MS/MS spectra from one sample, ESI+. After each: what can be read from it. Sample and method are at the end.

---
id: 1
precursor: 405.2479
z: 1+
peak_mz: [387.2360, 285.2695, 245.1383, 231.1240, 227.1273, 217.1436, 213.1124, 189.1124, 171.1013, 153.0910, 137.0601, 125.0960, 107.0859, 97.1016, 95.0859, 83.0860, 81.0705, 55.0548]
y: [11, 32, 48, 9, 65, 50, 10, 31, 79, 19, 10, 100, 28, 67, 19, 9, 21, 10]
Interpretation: Best ion formula, uncertain: C20H37O8+. Elutes at 8.4 min.
Fragment ions: m/z 387.2360 C20H35O7+ loss of H2O | m/z 245.1383 C12H21O5+ | m/z 231.1240 C11H19O5+ | m/z 227.1273 C12H19O4+ | m/z 217.1436 C11H21O4+ | m/z 213.1124 C11H17O4+ | m/z 189.1124 C9H17O4+ | m/z 171.1013 C9H15O3+ | m/z 153.0910 C9H13O2+ | m/z 137.0601 C8H9O2+ | m/z 125.0960 C8H13O+ | m/z 107.0859 C8H11+ | m/z 97.1016 C7H13+ | m/z 95.0859 C7H11+ | m/z 83.0860 C6H11+ | m/z 81.0705 C6H9+ | m/z 55.0548 C4H7+

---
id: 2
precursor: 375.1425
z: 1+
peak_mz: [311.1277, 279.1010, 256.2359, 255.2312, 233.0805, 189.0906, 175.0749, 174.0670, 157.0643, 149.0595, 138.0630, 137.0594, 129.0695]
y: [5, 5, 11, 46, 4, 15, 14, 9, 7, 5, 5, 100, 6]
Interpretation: Tentatively Nortrachelogenin, COc1cc(CC2COC(=O)C2(O)Cc2ccc(O)c(OC)c2)ccc1O or a related isomer (C20H22O7, [M+H]+). Class: Furanoid lignans. Elutes at 8.2 min.
Fragment ions: m/z 311.1277 C19H19O4+ loss of CH2O2 + H2O | m/z 279.1010 C18H15O3+ loss of C2H8O4 | m/z 233.0805 C13H13O4+ | m/z 189.0906 C12H13O2+ | m/z 175.0749 C11H11O2+ | m/z 157.0643 C11H9O+ | m/z 149.0595 C9H9O2+ | m/z 137.0594 C8H9O2+ | m/z 129.0695 C10H9+
Chance of each structure for C20H22O7 [M+H]+: Nortrachelogenin, COc1cc(CC2COC(=O)C2(O)Cc2ccc(O)c(OC)c2)ccc1O: 33% | Hydroxymatairesinol, COc1cc(CC2C(=O)OCC2C(O)c2ccc(O)c(OC)c2)ccc1O: 7% | COc1cc(CC2(O)CC(c3ccc(O)c(OC)c3)COC2=O)ccc1O: 4% | not listed: 56%

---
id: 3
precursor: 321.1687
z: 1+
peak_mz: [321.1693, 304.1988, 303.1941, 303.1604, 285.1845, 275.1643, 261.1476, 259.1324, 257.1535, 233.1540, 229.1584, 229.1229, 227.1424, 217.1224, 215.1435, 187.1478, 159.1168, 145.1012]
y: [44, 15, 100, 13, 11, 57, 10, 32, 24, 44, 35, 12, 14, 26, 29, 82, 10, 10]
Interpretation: C18H25O5+; most likely C18H24O5 as [M+H]+. No structure assigned. Elutes at 8.3 min.
Fragment ions: m/z 321.1693 C18H25O5+ (precursor) | m/z 303.1604 C18H23O4+ loss of H2O | m/z 275.1643 C17H23O3+ loss of CH2O2 | m/z 261.1476 C16H21O3+ loss of C2H4O2 | m/z 259.1324 C16H19O3+ loss of C2H6O2 | m/z 257.1535 C17H21O2+ loss of CH2O2 + H2O | m/z 233.1540 C15H21O2+ loss of C3H4O3 | m/z 229.1584 C16H21O+ loss of C2H4O4 | m/z 229.1229 C15H17O2+ loss of C3H8O3 | m/z 227.1424 C16H19O+ loss of C2H6O4 | m/z 217.1224 C14H17O2+ | m/z 215.1435 C15H19O+ | m/z 187.1478 C14H19+ | m/z 159.1168 C12H15+ | m/z 145.1012 C11H13+

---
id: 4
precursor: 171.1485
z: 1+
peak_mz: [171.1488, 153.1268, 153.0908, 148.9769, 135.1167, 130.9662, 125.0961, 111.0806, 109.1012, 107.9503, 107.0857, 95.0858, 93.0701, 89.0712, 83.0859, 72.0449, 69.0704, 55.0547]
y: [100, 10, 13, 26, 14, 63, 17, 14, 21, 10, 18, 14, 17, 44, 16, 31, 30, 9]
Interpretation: Composition C9H19N2O+; not identified further. Elutes at 8.2 min.
Fragment ions: m/z 171.1488 C9H19N2O+ (precursor) | m/z 125.0961 C8H13O+ loss of CH6N2 | m/z 111.0806 C7H11O+ loss of C2H8N2 | m/z 109.1012 C8H13+ loss of CH6N2O | m/z 107.0857 C8H11+ loss of CH8N2O | m/z 95.0858 C7H11+ loss of C2H8N2O | m/z 93.0701 C7H9+ loss of C2H10N2O | m/z 89.0712 C3H9N2O+ loss of C6H10 | m/z 83.0859 C6H11+ loss of C3H8N2O | m/z 72.0449 C3H6NO+ loss of C6H13N | m/z 69.0704 C5H9+ | m/z 55.0547 C4H7+

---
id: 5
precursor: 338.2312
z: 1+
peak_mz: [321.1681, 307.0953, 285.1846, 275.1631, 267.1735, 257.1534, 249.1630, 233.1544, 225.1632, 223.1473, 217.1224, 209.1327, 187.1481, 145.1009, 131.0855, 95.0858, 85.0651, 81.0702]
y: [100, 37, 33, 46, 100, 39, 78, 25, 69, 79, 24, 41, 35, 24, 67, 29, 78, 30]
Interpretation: C19H32NO4+; most likely C19H28O4 as [M+NH4]+. No structure assigned. Elutes at 8.3 min.
Fragment ions: m/z 285.1846 C19H25O2+ loss of 2 H2O + NH3 | m/z 275.1631 C17H23O3+ loss of C2H9NO | m/z 267.1735 C19H23O+ loss of H9NO3 | m/z 257.1534 C17H21O2+ loss of C2H11NO2 | m/z 249.1630 C19H21+ loss of H11NO4 | m/z 233.1544 C15H21O2+ | m/z 225.1632 C17H21+ | m/z 223.1473 C17H19+ | m/z 209.1327 C16H17+ | m/z 187.1481 C14H19+ | m/z 145.1009 C11H13+ | m/z 131.0855 C10H11+ | m/z 95.0858 C7H11+ | m/z 85.0651 C5H9O+ | m/z 81.0702 C6H9+
Chance of each structure for C19H28O4 [M+NH4]+: Monacolin J, CC1C=C2C=CC(C)C(CCC3CC(O)CC(=O)O3)C2C(O)C1: 8% | CC12CCC(O)CC1=CC(O)C1C2CCC2(C)C(=O)CC(O)C12: 7% | CC12CC(O)C3C(C(O)C=C4CC(O)CCC43C)C1CCC2=O: 6% | not listed: 79%

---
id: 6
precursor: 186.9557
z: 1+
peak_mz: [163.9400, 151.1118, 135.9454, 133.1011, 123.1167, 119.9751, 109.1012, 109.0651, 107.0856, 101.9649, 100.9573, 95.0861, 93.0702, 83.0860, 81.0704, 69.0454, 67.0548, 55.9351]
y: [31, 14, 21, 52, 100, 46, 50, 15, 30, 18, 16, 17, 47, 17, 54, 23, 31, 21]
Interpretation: Likely inorganic or metal-containing ion. This scan alone may not settle the call. Elutes at 8.3 min.

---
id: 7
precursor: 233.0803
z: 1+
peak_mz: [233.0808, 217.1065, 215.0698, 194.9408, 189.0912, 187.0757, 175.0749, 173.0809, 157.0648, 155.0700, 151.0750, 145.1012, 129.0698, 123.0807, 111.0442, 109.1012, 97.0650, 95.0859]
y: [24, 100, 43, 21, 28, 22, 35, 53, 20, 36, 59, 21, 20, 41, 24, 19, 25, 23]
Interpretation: Composition C13H13O4+; not identified further. Elutes at 8.2 min.
Fragment ions: m/z 233.0808 C13H13O4+ (precursor) | m/z 215.0698 C13H11O3+ loss of H2O | m/z 189.0912 C12H13O2+ loss of CO2 | m/z 187.0757 C12H11O2+ loss of CH2O2 | m/z 175.0749 C11H11O2+ loss of C2H2O2 | m/z 157.0648 C11H9O+ loss of C2H4O3 | m/z 151.0750 C9H11O2+ loss of C4H2O2 | m/z 145.1012 C11H13+ loss of C2O4 | m/z 129.0698 C10H9+ | m/z 111.0442 C6H7O2+ | m/z 97.0650 C6H9O+

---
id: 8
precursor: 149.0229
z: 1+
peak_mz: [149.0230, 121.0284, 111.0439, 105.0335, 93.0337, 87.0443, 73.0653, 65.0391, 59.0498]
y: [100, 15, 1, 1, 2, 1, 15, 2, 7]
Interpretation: Composition C8H5O3+; not identified further. Elutes at 8.3 min.

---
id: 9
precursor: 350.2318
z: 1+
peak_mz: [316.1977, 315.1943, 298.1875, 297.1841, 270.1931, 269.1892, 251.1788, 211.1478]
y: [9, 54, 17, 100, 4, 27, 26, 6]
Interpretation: Tentatively CC(C)(O)c1ccc2c(c1)C(O)CC1C(C)(C(=O)O)CCCC21C or a related isomer (C20H28O4, [M+NH4]+). Elutes at 8.4 min.
Fragment ions: m/z 315.1943 C20H27O3+ loss of H2O + NH3 | m/z 297.1841 C20H25O2+ loss of 2 H2O + NH3 | m/z 269.1892 C19H25O+ loss of CH7NO3 | m/z 251.1788 C19H23+ loss of CH9NO4
Chance of each structure for C20H28O4 [M+NH4]+: CC(C)(O)c1ccc2c(c1)C(O)CC1C(C)(C(=O)O)CCCC21C: 27% | CC(CO)c1ccc2c(c1)C(O)CC1C(C)(C(=O)O)CCCC21C: 12% | 1beta,7beta-Dihydroxydehydroabietic acid, CC(C)c1ccc2c(c1)C(O)CC1C(C)(C(=O)O)CCC(O)C21C: 5% | CC(C)(O)c1ccc2c(c1)CCC1C(C)(C(=O)O)CCC(O)C21C: 3% | CC(O)(CO)c1ccc2c(c1)CCC1C(C)(C(=O)O)CCCC21C: 3% | not listed: 50%

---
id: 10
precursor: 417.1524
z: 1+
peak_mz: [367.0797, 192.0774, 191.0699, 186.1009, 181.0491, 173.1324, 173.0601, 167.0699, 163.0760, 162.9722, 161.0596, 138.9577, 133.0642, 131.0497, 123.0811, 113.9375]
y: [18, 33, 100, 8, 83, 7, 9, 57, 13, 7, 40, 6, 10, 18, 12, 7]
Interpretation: Best ion formula, uncertain: C22H25O8+. Elutes at 8.2 min.
Fragment ions: m/z 192.0774 C11H12O3+• | m/z 191.0699 C11H11O3+ | m/z 181.0491 C9H9O4+ | m/z 173.1324 C13H17+ | m/z 173.0601 C11H9O2+ | m/z 167.0699 C9H11O3+ | m/z 163.0760 C10H11O2+ | m/z 161.0596 C10H9O2+ | m/z 133.0642 C9H9O+ | m/z 131.0497 C9H7O+ | m/z 123.0811 C8H11O+

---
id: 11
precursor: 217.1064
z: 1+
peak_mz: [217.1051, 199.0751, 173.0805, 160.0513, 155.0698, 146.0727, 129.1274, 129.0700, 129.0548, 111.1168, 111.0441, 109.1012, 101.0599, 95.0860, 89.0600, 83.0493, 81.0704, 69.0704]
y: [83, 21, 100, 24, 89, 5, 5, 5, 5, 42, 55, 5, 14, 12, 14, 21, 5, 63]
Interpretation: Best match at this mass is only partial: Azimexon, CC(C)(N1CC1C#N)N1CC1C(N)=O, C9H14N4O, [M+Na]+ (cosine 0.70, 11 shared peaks). Formula candidates: C10H17O5+ 0.82; C9H14N4NaO+ 0.14. The first would be C10H16O5 as [M+H]+. Under C10H17O5+: assigned ions: 173.0805 C8H13O4+, 155.0698 C8H11O3+, 129.1274 C8H17O+, 129.0548 C6H9O3+, 111.1168 C8H15+, 111.0441 C6H7O2+, 109.1012 C8H13+, 101.0599 C5H9O2+, 95.0860 C7H11+, 89.0600 C4H9O2+, 83.0493 C5H7O+, 81.0704 C6H9+, 69.0704 C5H9+. Elutes at 8.3 min.

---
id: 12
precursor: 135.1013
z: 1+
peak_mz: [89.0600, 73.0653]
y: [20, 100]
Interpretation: Likely 2-(2-Ethoxyethoxy)ethanol, CCOCCOCCO (C6H14O3, [M+H]+). Elutes at 8.4 min.
Fragment ions: m/z 89.0600 C4H9O2+ loss of C2H6O | m/z 73.0653 C4H9O+ (piece *CCOCC)
Chance of each structure for C6H14O3 [M+H]+: 2-(2-Ethoxyethoxy)ethanol, CCOCCOCCO: 80% | not listed: 20%

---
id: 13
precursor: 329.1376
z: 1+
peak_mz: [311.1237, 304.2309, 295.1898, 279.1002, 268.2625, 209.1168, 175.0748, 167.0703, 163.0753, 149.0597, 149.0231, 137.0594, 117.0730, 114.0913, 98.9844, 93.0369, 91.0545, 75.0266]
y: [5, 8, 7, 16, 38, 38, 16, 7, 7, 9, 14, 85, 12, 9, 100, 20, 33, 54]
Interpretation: C19H21O5+; most likely C19H20O5 as [M+H]+. No structure assigned. Some main peaks are unassigned, so the spectrum may be mixed. Elutes at 8.2 min.

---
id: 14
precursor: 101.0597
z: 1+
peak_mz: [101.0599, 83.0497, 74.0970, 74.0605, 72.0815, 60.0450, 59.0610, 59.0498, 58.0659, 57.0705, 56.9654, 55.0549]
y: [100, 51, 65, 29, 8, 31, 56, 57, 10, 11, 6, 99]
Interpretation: Likely 5-valerolactone, O=C1CCCCO1 or a close isomer (C5H8O2, [M+H]+). Elutes at 8.2 min.
Fragment ions: m/z 101.0599 C5H9O2+ (precursor) | m/z 83.0497 C5H7O+ loss of H2O | m/z 59.0498 C3H7O+ loss of C2H2O | m/z 57.0705 C4H9+ loss of CO2 | m/z 55.0549 C4H7+ loss of CH2O2
Chance of each structure for C5H8O2 [M+H]+: 5-valerolactone, O=C1CCCCO1: 24% | pent-3-enoic acid, CC=CCC(=O)O: 5% | Gamma-Valerolactone, CC1CCC(=O)O1: 5% | 3,3-Dimethylacrylic acid, CC(C)=CC(=O)O: 5% | not listed: 61%

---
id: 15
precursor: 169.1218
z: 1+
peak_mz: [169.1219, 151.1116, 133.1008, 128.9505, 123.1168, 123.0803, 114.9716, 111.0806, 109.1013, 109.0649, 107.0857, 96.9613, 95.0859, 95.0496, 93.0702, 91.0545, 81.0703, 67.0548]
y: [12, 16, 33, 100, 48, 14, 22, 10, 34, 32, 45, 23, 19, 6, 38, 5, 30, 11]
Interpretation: C10H17O2+; most likely C10H16O2 as [M+H]+. No structure assigned. Elutes at 8.4 min.
Fragment ions: m/z 169.1219 C10H17O2+ (precursor) | m/z 151.1116 C10H15O+ loss of H2O | m/z 133.1008 C10H13+ loss of 2 H2O | m/z 123.1168 C9H15+ loss of CH2O2 | m/z 123.0803 C8H11O+ loss of C2H6O | m/z 111.0806 C7H11O+ loss of C3H6O | m/z 109.1013 C8H13+ loss of C2H4O2 | m/z 109.0649 C7H9O+ loss of C3H8O | m/z 107.0857 C8H11+ loss of C2H6O2 | m/z 95.0859 C7H11+ loss of C3H6O2 | m/z 95.0496 C6H7O+ loss of C4H10O | m/z 93.0702 C7H9+ loss of C3H8O2 | m/z 91.0545 C7H7+ loss of C3H10O2 | m/z 81.0703 C6H9+ loss of C4H8O2 | m/z 67.0548 C5H7+

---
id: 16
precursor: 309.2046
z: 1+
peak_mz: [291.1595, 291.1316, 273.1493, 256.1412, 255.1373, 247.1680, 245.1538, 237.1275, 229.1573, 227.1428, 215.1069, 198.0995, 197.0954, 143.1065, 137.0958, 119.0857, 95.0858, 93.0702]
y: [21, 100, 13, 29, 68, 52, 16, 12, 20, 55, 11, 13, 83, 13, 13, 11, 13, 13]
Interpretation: Composition C18H29O4+; not identified further. This scan alone may not settle the call. Some main peaks are unassigned, so the spectrum may be mixed. Elutes at 8.3 min.

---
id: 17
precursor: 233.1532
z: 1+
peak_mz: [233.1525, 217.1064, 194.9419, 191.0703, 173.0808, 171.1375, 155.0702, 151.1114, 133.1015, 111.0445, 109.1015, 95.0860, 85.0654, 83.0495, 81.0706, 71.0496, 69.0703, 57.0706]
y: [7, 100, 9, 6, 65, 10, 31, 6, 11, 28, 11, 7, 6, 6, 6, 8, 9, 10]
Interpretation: Composition C15H21O2+; not identified further. This scan alone may not settle the call. Some main peaks are unassigned, so the spectrum may be mixed. Elutes at 8.4 min.

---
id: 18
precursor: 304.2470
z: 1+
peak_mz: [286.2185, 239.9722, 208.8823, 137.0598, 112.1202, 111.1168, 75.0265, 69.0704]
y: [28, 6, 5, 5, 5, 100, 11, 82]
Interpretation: Likely 2,2,4-Trimethyl-1,3-pentadienol diisobutyrate, CC(C)C(=O)OCC(C)(C)C(OC(=O)C(C)C)C(C)C (C16H30O4, [M+NH4]+). Elutes at 8.1 min.
Fragment ions: m/z 137.0598 C8H9O2+ | m/z 111.1168 C8H15+ | m/z 69.0704 C5H9+
Chance of each structure for C16H30O4 [M+NH4]+: 2,2,4-Trimethyl-1,3-pentadienol diisobutyrate, CC(C)C(=O)OCC(C)(C)C(OC(=O)C(C)C)C(C)C: 86% | not listed: 14%

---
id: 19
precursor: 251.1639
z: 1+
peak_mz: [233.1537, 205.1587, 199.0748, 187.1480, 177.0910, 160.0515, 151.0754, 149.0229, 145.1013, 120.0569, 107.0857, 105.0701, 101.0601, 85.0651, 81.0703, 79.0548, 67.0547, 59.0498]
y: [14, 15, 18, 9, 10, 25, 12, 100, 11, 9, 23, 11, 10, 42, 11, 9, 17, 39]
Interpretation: C15H23O3+; most likely C15H22O3 as [M+H]+. No structure assigned. Elutes at 8.2 min.
Fragment ions: m/z 233.1537 C15H21O2+ loss of H2O | m/z 205.1587 C14H21O+ loss of CH2O2 | m/z 187.1480 C14H19+ loss of CH2O2 + H2O | m/z 177.0910 C11H13O2+ loss of C4H10O | m/z 151.0754 C9H11O2+ | m/z 145.1013 C11H13+ | m/z 107.0857 C8H11+ | m/z 105.0701 C8H9+ | m/z 101.0601 C5H9O2+ | m/z 85.0651 C5H9O+ | m/z 81.0703 C6H9+ | m/z 79.0548 C6H7+ | m/z 67.0547 C5H7+ | m/z 59.0498 C3H7O+

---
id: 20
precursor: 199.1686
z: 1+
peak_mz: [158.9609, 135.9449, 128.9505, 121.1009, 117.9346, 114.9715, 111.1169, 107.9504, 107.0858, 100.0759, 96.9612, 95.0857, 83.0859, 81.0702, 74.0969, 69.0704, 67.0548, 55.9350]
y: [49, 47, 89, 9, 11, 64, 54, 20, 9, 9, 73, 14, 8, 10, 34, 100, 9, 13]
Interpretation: C12H23O2+; most likely C12H22O2 as [M+H]+. No structure assigned. Some main peaks are unassigned, so the spectrum may be mixed. Elutes at 8.2 min.

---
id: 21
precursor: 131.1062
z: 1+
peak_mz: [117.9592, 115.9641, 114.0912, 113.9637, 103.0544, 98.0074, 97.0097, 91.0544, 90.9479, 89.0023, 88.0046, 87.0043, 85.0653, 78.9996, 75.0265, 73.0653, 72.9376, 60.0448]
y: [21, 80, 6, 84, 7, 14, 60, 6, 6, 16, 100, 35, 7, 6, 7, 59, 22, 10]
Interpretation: C7H15O2+; most likely C7H14O2 as [M+H]+. No structure assigned. Some main peaks are unassigned, so the spectrum may be mixed. Elutes at 8.3 min.

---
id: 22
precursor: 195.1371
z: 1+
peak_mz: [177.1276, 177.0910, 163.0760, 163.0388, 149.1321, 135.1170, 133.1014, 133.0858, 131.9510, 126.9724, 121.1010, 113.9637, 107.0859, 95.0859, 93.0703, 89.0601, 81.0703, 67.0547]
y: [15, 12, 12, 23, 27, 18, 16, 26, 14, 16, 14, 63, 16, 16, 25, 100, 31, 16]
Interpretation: C12H19O2+; most likely C12H18O2 as [M+H]+. No structure assigned. Elutes at 8.3 min.
Fragment ions: m/z 177.1276 C12H17O+ loss of H2O | m/z 149.1321 C11H17+ loss of CH2O2 | m/z 135.1170 C10H15+ loss of C2H4O2 | m/z 133.1014 C10H13+ loss of C2H6O2 | m/z 121.1010 C9H13+ loss of C3H6O2 | m/z 107.0859 C8H11+ loss of C4H8O2 | m/z 95.0859 C7H11+ | m/z 93.0703 C7H9+ | m/z 81.0703 C6H9+ | m/z 67.0547 C5H7+

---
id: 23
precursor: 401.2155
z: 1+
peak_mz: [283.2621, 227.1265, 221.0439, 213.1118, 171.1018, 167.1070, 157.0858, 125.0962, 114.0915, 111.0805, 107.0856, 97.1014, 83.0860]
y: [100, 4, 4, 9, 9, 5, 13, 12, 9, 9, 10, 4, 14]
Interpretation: Best ion formula, uncertain: C20H33O8+. This scan alone may not settle the call. Some main peaks are unassigned, so the spectrum may be mixed. Elutes at 8.3 min.

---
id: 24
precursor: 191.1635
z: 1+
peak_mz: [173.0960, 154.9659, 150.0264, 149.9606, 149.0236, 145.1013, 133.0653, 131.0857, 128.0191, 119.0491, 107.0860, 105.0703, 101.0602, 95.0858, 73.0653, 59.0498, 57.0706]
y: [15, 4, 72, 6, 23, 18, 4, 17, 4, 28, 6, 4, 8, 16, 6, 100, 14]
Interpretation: Best ion formula, uncertain: C10H23O3+. Some main peaks are unassigned, so the spectrum may be mixed. Elutes at 8.3 min.

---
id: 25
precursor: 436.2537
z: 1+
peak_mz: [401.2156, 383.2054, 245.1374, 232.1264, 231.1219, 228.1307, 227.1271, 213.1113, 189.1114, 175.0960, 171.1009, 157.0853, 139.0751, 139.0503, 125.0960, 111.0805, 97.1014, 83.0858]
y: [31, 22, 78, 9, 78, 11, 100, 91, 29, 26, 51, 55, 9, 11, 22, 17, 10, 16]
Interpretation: Best ion formula, uncertain: C20H38NO9+. Elutes at 8.3 min.
Fragment ions: m/z 401.2156 C20H33O8+ loss of H2O + NH3 | m/z 383.2054 C20H31O7+ loss of 2 H2O + NH3 | m/z 245.1374 C12H21O5+ | m/z 231.1219 C11H19O5+ | m/z 227.1271 C12H19O4+ | m/z 213.1113 C11H17O4+ | m/z 189.1114 C9H17O4+ | m/z 175.0960 C8H15O4+ | m/z 171.1009 C9H15O3+ | m/z 157.0853 C8H13O3+ | m/z 139.0751 C8H11O2+ | m/z 125.0960 C8H13O+ | m/z 111.0805 C7H11O+ | m/z 97.1014 C7H13+ | m/z 83.0858 C6H11+

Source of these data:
The study covers: Bacteria, Fungi
Acquired on: Q Exactive Plus
Study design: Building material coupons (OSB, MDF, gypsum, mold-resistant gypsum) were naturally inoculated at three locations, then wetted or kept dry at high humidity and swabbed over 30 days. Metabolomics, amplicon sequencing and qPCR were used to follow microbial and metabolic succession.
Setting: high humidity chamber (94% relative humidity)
Material: building material coupon swab
Study: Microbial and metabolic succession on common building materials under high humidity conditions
